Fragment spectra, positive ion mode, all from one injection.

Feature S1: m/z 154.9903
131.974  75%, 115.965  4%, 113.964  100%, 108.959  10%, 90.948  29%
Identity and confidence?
Likely inorganic or metal-containing ion. Estimated probability 0.80. tR 157 s.

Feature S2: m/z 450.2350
434.219  27%, 433.207  100% <C20H33O10+ (loss of NH3)>, 217.110  9%, 182.092  4%, 173.083  16%, 155.070  92% <C8H11O3+>, 111.045  4% <C6H7O2+>
What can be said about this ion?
[M+NH4]+ of C20H32O10; a weak lead is 1,4,7,14,17,20-hexaoxacyclohexacosane-8,13,21,26-tetrone, O=C1CCCCC(=O)OCCOCCOC(=O)CCCCC(=O)OCCOCCO1 or something close to it. Estimated probability 0.52. tR 157 s.
Structure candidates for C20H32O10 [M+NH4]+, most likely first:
0.42 1,4,7,14,17,20-hexaoxacyclohexacosane-8,13,21,26-tetrone, O=C1CCCCC(=O)OCCOCCOC(=O)CCCCC(=O)OCCOCCO1
0.58 none of these

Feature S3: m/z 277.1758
204.044  35%, 173.100  11%, 172.097  100% <C8H14NO3+>, 158.081  9% <C7H12NO3+>, 156.011  14%, 124.087  14%, 108.045  6% <C6H6NO+>, 87.045  55% <C4H7O2+>
What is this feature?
Ion formula probably C12H25N2O5+. A better scan would help confirm this. Estimated probability 0.88. tR 158 s.

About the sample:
Acquired on: Q-Exactive
This injection: run type: pooled QC; method: Q-Exactive LC-MS/MS
Dataset: 3D-Maize I
